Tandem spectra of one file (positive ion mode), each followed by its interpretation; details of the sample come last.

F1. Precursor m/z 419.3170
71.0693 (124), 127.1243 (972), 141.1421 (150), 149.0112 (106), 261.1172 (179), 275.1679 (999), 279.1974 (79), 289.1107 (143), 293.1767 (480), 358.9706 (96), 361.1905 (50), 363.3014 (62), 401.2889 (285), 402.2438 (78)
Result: Best ion formula, uncertain: C26H43O4+. Some main peaks are unassigned, so the spectrum may be mixed. Eluted at 12.9 min.

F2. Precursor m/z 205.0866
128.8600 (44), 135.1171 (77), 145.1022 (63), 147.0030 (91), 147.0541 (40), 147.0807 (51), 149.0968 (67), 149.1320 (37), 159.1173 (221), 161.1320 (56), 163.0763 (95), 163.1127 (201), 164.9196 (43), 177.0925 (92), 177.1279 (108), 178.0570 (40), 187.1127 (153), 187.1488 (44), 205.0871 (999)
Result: Best ion formula, uncertain: C12H13O3+. This scan alone may not settle the call. Eluted at 12.9 min.

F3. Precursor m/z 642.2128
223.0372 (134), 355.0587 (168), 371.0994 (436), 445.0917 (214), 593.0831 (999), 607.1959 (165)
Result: Reads as siloxane background ion. This scan alone may not settle the call. Eluted at 13.0 min.

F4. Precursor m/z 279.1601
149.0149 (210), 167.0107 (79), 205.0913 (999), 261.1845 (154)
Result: Composition C16H23O4+; not identified further. This scan alone may not settle the call. Some main peaks are unassigned, so the spectrum may be mixed. Eluted at 13.0 min.

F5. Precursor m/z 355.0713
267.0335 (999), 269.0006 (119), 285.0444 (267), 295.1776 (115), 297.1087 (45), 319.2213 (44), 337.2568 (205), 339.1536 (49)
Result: Reads as siloxane background ion. This scan alone may not settle the call. Eluted at 13.0 min.

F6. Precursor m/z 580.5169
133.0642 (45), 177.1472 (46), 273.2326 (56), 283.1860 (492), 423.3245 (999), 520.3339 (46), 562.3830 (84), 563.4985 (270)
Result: Best ion formula, uncertain: C32H70NO7+. This scan alone may not settle the call. Some main peaks are unassigned, so the spectrum may be mixed. Eluted at 13.3 min.

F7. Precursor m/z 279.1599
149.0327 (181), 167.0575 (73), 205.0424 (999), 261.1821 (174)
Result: Best ion formula, uncertain: C16H23O4+. Some main peaks are unassigned, so the spectrum may be mixed. Eluted at 13.4 min.

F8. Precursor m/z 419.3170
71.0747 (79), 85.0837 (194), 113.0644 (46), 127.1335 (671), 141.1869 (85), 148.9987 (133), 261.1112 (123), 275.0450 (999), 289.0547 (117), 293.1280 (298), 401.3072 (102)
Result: Best ion formula, uncertain: C26H43O4+. Some main peaks are unassigned, so the spectrum may be mixed. Eluted at 13.5 min.

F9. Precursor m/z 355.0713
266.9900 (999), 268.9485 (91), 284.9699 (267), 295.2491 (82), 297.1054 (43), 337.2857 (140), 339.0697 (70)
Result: Reads as inorganic or metal-containing ion. This scan alone may not settle the call. Eluted at 13.6 min.

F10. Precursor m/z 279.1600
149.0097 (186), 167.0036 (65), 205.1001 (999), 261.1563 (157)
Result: Composition C16H23O4+; not identified further. This scan alone may not settle the call. Eluted at 13.7 min.

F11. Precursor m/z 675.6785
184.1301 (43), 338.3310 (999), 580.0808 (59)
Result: Best ion formula, uncertain: C44H87N2O2+. Another ion of the same compound would help confirm this. Eluted at 13.8 min.

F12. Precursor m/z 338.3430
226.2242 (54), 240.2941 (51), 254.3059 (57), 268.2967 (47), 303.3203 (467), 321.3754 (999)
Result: Composition C22H44NO+; not identified further. This scan alone may not settle the call. Some main peaks are unassigned, so the spectrum may be mixed. Eluted at 13.8 min.

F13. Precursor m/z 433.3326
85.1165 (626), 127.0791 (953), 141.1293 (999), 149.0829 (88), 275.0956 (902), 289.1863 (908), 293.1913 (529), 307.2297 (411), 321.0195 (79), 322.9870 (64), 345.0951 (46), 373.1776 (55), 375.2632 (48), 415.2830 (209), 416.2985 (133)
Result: Best ion formula, uncertain: C27H45O4+. This scan alone may not settle the call. Some main peaks are unassigned, so the spectrum may be mixed. Eluted at 13.9 min.

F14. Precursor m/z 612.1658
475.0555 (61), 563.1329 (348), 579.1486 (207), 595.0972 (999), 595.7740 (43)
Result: Reads as siloxane background ion. This scan alone may not settle the call. Eluted at 13.9 min.

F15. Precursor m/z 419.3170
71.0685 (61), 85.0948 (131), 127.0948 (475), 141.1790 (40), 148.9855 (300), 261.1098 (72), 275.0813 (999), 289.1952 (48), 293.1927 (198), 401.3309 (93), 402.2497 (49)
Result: Best ion formula, uncertain: C26H43O4+. This scan alone may not settle the call. Some main peaks are unassigned, so the spectrum may be mixed. Eluted at 14.0 min.

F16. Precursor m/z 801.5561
203.1557 (56), 219.1753 (999, C15H23O+), 728.3789 (98), 783.7295 (167), 784.5894 (412)
Result: Tentatively Irganox 3114, CC(C)(C)c1cc(Cn2c(=O)n(Cc3cc(C(C)(C)C)c(O)c(C(C)(C)C)c3)c(=O)n(Cc3cc(C(C)(C)C)c(O)c(C(C)(C)C)c3)c2=O)cc(C(C)(C)C)c1O (C48H69N3O6, [M+NH4]+). This scan alone may not settle the call. Eluted at 14.0 min.
Candidates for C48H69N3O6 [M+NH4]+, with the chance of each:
- Irganox 3114, CC(C)(C)c1cc(Cn2c(=O)n(Cc3cc(C(C)(C)C)c(O)c(C(C)(C)C)c3)c(=O)n(Cc3cc(C(C)(C)C)c(O)c(C(C)(C)C)c3)c2=O)cc(C(C)(C)C)c1O (0.53)
- not listed (0.47)

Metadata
Sample origin: Homo sapiens
Instrument: LTQ Velos ETD
Method: lipidomics LC-MS/MS positive mode
Clinical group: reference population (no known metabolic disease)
Material: cerebrospinal fluid
Project: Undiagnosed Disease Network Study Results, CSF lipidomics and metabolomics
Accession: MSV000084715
